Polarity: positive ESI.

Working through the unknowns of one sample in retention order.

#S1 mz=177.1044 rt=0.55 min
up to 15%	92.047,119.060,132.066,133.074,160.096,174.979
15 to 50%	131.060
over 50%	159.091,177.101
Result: Losses from the precursor: H2O to 159.091. Ion formula probably C10H13N2O+. This scan alone may not settle the call.
Ranked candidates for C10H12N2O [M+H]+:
  0.24 3-(1H-benzimidazol-2-yl)propan-1-ol, OCCCc1nc2ccccc2[nH]1
  0.76 none of these

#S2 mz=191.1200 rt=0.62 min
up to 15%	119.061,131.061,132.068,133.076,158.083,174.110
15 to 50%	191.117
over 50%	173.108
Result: Losses from the precursor: H2O to 173.108. Fragment formulas: 173.108 C11H13N2+, 133.076 C8H9N2+. Tentatively 1-(1H-benzimidazol-2-yl)-2-methylpropan-2-ol, CC(C)(O)Cc1nc2ccccc2[nH]1 (C11H14N2O, [M+H]+).
Ranked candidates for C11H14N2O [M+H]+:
  0.53 1-(1H-benzimidazol-2-yl)-2-methylpropan-2-ol, CC(C)(O)Cc1nc2ccccc2[nH]1
  0.04 1-(1H-benzimidazol-2-yl)-2-methylpropan-1-ol, CC(C)C(O)c1nc2ccccc2[nH]1
  0.43 none of these

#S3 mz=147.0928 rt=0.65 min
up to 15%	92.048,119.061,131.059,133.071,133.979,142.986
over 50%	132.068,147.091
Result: Losses from the precursor: C2H4 to 119.061. Assigned ions: 131.059 C8H7N2+, 119.061 C7H7N2+. Tentatively 2-Ethylbenzimidazole, CCc1nc2ccccc2[nH]1 or a related isomer (C9H10N2, [M+H]+).
Ranked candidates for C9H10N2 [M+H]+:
  0.41 2-Ethylbenzimidazole, CCc1nc2ccccc2[nH]1
  0.59 none of these

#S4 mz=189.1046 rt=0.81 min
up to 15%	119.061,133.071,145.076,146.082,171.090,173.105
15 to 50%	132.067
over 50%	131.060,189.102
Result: Main product ions: 171.090 C11H11N2+, 145.076 C9H9N2+, 131.060 C8H7N2+, 119.061 C7H7N2+. Tentatively 4-(1H-benzimidazol-2-yl)butan-2-one, CC(=O)CCc1nc2ccccc2[nH]1 (C11H12N2O, [M+H]+).
Ranked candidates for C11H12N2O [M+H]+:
  0.62 4-(1H-benzimidazol-2-yl)butan-2-one, CC(=O)CCc1nc2ccccc2[nH]1
  0.03 3-methyl-3,4-dihydro-1H-[1,4]oxazino[4,3-a]benzimidazole, CC1Cn2c(nc3ccccc32)CO1
  0.35 none of these

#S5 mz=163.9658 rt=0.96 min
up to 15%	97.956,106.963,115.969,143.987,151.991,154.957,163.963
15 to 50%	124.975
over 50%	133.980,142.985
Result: Likely inorganic or metal-containing ion.

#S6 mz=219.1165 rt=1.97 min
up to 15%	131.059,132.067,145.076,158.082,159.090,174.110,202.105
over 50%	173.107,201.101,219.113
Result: Peaks explained: 201.101 C12H13N2O+, 173.107 C11H13N2+, 131.059 C8H7N2+. Tentatively 5-(1H-benzimidazol-2-yl)pentanoic acid, O=C(O)CCCCc1nc2ccccc2[nH]1 (C12H14N2O2, [M+H]+). Class: Benzimidazoles.
Ranked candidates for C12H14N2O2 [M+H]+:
  0.54 5-(1H-benzimidazol-2-yl)pentanoic acid, O=C(O)CCCCc1nc2ccccc2[nH]1
  0.03 5-pyrazolo[1,5-a]pyridin-2-ylpentanoic acid, O=C(O)CCCCc1cc2ccccn2n1
  0.43 none of these

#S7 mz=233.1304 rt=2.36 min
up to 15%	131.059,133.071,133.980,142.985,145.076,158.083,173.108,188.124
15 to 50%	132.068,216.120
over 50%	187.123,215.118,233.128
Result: Losses from the precursor: H2O to 215.118, CH2O2 to 187.123. Assigned ions: 215.118 C13H15N2O+, 187.123 C12H15N2+, 173.108 C11H13N2+, 145.076 C9H9N2+, 131.059 C8H7N2+. Tentatively Pirmagrel, O=C(O)CCCCCc1cccc2cncn12 or a related isomer (C13H16N2O2, [M+H]+).
Ranked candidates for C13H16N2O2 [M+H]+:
  0.48 Pirmagrel, O=C(O)CCCCCc1cccc2cncn12
  0.52 none of these

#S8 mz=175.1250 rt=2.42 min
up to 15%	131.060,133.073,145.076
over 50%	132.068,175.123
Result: [M+H]+ of C11H14N2, probably 2-Butyl-1H-benzimidazole, CCCCc1nc2ccccc2[nH]1.
Ranked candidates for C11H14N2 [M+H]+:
  0.81 2-Butyl-1H-benzimidazole, CCCCc1nc2ccccc2[nH]1
  0.19 none of these

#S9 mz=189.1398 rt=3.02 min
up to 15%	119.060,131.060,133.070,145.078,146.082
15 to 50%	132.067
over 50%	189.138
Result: Main product ions: 145.078 C9H9N2+, 131.060 C8H7N2+, 119.060 C7H7N2+. Tentatively 2-pentyl-1H-benzimidazole, CCCCCc1nc2ccccc2[nH]1 or a related isomer (C12H16N2, [M+H]+).
Ranked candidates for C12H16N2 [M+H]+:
  0.30 2-pentyl-1H-benzimidazole, CCCCCc1nc2ccccc2[nH]1
  0.06 2-(3-methylbutyl)-1H-benzimidazole, CC(C)CCc1nc2ccccc2[nH]1
  0.64 none of these

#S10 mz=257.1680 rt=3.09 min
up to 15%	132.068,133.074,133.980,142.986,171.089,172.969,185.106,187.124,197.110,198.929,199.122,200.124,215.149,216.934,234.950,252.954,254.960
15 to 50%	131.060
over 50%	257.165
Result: Formula candidates: C16H21N2O+ (45% of fragment height). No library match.

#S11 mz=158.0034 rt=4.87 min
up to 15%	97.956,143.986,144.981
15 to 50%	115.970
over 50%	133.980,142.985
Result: Likely inorganic or metal-containing ion.

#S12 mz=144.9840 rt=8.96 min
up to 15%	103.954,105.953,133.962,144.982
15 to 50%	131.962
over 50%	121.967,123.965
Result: Likely inorganic or metal-containing ion. This scan alone may not settle the call.

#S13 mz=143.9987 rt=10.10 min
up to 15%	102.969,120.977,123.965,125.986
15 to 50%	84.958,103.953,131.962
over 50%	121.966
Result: Likely inorganic or metal-containing ion.

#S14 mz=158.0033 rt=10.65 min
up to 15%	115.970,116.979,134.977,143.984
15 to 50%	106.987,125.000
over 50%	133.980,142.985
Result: Likely inorganic or metal-containing ion.
